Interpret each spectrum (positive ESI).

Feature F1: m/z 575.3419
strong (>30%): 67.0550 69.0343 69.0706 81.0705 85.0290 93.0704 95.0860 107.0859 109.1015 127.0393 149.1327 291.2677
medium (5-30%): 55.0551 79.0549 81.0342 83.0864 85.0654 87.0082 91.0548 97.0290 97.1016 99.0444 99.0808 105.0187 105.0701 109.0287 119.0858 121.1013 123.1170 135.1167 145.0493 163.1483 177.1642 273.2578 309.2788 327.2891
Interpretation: C29H51O11+; most likely C29H50O11 as [M+H]+. No structure assigned. CE 27.5.
Fragment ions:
  55.0551 C4H7+
  67.0550 C5H7+
  69.0343 C4H5O+
  69.0706 C5H9+
  79.0549 C6H7+
  81.0342 C5H5O+
  81.0705 C6H9+
  83.0864 C6H11+
  85.0290 C4H5O2+
  85.0654 C5H9O+
  87.0082 C3H3O3+
  91.0548 C7H7+
  93.0704 C7H9+
  95.0860 C7H11+
  97.0290 C5H5O2+
  97.1016 C7H13+
  99.0444 C5H7O2+
  99.0808 C6H11O+
  105.0187 C3H5O4+
  105.0701 C8H9+
  107.0859 C8H11+
  109.0287 C6H5O2+
  109.1015 C8H13+
  119.0858 C9H11+
  121.1013 C9H13+
  123.1170 C9H15+
  127.0393 C6H7O3+
  135.1167 C10H15+
  145.0493 C6H9O4+
  149.1327 C11H17+
  163.1483 C12H19+
  177.1642 C13H21+
  273.2578 C20H33+
  309.2788 C20H37O2+

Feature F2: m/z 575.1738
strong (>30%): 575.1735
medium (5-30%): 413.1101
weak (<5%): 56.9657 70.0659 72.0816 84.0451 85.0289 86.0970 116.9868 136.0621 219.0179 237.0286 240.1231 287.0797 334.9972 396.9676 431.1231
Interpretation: Fragments with one fitting formula: 136.0621 C5H6N5+, 86.0970 C5H12N+, 85.0289 C4H5O2+, 84.0451 C4H6NO+. CE 27.5.

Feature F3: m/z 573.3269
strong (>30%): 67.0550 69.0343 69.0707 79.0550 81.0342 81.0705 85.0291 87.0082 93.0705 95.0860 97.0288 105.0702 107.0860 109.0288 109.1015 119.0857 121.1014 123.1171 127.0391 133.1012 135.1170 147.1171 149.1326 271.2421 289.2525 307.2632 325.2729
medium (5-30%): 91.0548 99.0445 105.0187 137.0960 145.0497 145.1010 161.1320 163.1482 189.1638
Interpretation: C29H49O11+; most likely C29H48O11 as [M+H]+. No structure assigned. CE 27.5.
Fragment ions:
  67.0550 C5H7+
  69.0343 C4H5O+
  69.0707 C5H9+
  79.0550 C6H7+
  81.0342 C5H5O+
  81.0705 C6H9+
  85.0291 C4H5O2+
  87.0082 C3H3O3+
  91.0548 C7H7+
  93.0705 C7H9+
  95.0860 C7H11+
  97.0288 C5H5O2+
  99.0445 C5H7O2+
  105.0187 C3H5O4+
  105.0702 C8H9+
  107.0860 C8H11+
  109.0288 C6H5O2+
  109.1015 C8H13+
  119.0857 C9H11+
  121.1014 C9H13+
  123.1171 C9H15+
  127.0391 C6H7O3+
  133.1012 C10H13+
  135.1170 C10H15+
  137.0960 C9H13O+
  145.0497 C6H9O4+
  145.1010 C11H13+
  147.1171 C11H15+
  149.1326 C11H17+
  161.1320 C12H17+
  163.1482 C12H19+
  189.1638 C14H21+
  271.2421 C20H31+
  289.2525 C20H33O+
  307.2632 C20H35O2+

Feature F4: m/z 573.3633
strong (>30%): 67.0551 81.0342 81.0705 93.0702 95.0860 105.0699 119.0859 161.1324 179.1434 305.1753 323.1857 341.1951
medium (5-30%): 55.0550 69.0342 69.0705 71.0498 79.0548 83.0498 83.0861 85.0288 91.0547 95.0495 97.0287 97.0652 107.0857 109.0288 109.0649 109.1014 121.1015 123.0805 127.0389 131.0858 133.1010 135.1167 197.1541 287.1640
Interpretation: C30H53O10+; most likely C30H52O10 as [M+H]+. No structure assigned. CE 27.5.
Fragment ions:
  55.0550 C4H7+
  67.0551 C5H7+
  69.0342 C4H5O+
  69.0705 C5H9+
  71.0498 C4H7O+
  79.0548 C6H7+
  81.0342 C5H5O+
  81.0705 C6H9+
  83.0498 C5H7O+
  83.0861 C6H11+
  85.0288 C4H5O2+
  91.0547 C7H7+
  93.0702 C7H9+
  95.0495 C6H7O+
  95.0860 C7H11+
  97.0287 C5H5O2+
  97.0652 C6H9O+
  105.0699 C8H9+
  107.0857 C8H11+
  109.0288 C6H5O2+
  109.0649 C7H9O+
  109.1014 C8H13+
  119.0859 C9H11+
  121.1015 C9H13+
  123.0805 C8H11O+
  127.0389 C6H7O3+
  131.0858 C10H11+
  133.1010 C10H13+
  135.1167 C10H15+
  161.1324 C12H17+
  179.1434 C12H19O+
  197.1541 C12H21O2+
  287.1640 C18H23O3+
  305.1753 C18H25O4+
  323.1857 C18H27O5+

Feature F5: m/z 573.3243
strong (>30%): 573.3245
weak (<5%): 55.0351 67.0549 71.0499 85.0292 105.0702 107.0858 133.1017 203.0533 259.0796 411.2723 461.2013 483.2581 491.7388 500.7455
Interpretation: Ion formula probably C27H50NaO11+. CE 27.5.
Possible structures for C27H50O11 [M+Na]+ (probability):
  glas#26, CC(CCCCCCCCCCCCC(=O)OC1OC(CO)C(O)C(O)C1O)OC1OC(C)C(O)CC1O: 10%
  none of these: 90%
Fragment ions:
  67.0549 C5H7+
  71.0499 C4H7O+
  85.0292 C4H5O2+
  105.0702 C8H9+
  107.0858 C8H11+
  133.1017 C10H13+
  203.0533 C6H12NaO6+
  259.0796 C9H16NaO7+
  411.2723 C21H40NaO6+
  461.2013 C19H34NaO11+
  483.2581 C23H40NaO9+ loss of C4H10O2
  573.3245 C27H50NaO11+ (precursor)

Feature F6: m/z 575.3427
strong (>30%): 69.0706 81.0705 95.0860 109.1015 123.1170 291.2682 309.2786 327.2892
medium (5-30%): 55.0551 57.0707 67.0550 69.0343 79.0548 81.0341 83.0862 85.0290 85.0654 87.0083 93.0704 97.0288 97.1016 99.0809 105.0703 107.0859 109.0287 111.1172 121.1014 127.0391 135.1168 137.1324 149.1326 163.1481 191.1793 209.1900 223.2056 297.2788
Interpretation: C29H51O11+; most likely C29H50O11 as [M+H]+. No structure assigned. CE 27.5.
Fragment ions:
  55.0551 C4H7+
  57.0707 C4H9+
  67.0550 C5H7+
  69.0343 C4H5O+
  69.0706 C5H9+
  79.0548 C6H7+
  81.0341 C5H5O+
  81.0705 C6H9+
  83.0862 C6H11+
  85.0290 C4H5O2+
  85.0654 C5H9O+
  87.0083 C3H3O3+
  93.0704 C7H9+
  95.0860 C7H11+
  97.0288 C5H5O2+
  97.1016 C7H13+
  99.0809 C6H11O+
  105.0703 C8H9+
  107.0859 C8H11+
  109.0287 C6H5O2+
  109.1015 C8H13+
  111.1172 C8H15+
  121.1014 C9H13+
  123.1170 C9H15+
  127.0391 C6H7O3+
  135.1168 C10H15+
  137.1324 C10H17+
  149.1326 C11H17+
  163.1481 C12H19+
  191.1793 C14H23+
  209.1900 C14H25O+
  223.2056 C15H27O+
  291.2682 C20H35O+
  297.2788 C19H37O2+
  309.2786 C20H37O2+
  327.2892 C20H39O3+

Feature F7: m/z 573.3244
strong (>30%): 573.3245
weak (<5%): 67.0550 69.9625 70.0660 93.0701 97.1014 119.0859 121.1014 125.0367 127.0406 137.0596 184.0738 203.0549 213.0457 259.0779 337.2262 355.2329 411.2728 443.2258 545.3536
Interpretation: Losses from the precursor: C6H10O5 to 411.2728. Fragments with one fitting formula: 121.1014 C9H13+, 119.0859 C9H11+, 97.1014 C7H13+, 93.0701 C7H9+. CE 27.5.

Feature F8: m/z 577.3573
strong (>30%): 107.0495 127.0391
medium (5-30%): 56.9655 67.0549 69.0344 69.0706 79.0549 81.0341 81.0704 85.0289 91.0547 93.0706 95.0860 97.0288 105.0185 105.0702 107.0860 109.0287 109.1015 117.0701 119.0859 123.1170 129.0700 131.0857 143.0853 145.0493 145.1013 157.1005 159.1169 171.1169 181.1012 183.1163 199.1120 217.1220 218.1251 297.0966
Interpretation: Fragments with one fitting formula: 171.1169 C13H15+, 159.1169 C12H15+, 145.1013 C11H13+, 131.0857 C10H11+, 129.0700 C10H9+, 127.0391 C6H7O3+, 123.1170 C9H15+, 119.0859 C9H11+, 117.0701 C9H9+, 109.1015 C8H13+, 109.0287 C6H5O2+, 107.0860 C8H11+, 107.0495 C7H7O+, 105.0702 C8H9+, 105.0185 C3H5O4+, 97.0288 C5H5O2+, 95.0860 C7H11+, 93.0706 C7H9+, 91.0547 C7H7+, 85.0289 C4H5O2+, 81.0704 C6H9+, 81.0341 C5H5O+, 79.0549 C6H7+. CE 27.5.

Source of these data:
Species named by the depositors: Taraxacum mongolicum
Mass spectrometer: Q Exactive
Project: Reference metabolome of Taraxacum mongolicum, several tissues, redundant spectra removed
